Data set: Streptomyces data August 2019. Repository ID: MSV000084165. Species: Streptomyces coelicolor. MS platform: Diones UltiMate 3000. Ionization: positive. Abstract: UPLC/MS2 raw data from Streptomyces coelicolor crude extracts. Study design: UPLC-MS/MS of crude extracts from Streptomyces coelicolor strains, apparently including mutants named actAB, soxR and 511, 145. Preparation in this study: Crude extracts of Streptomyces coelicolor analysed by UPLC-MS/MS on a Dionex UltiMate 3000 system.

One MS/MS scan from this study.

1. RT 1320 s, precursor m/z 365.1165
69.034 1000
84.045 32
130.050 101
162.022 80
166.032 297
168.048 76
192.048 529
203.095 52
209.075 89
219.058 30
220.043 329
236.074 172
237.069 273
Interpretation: No confident match or formula.
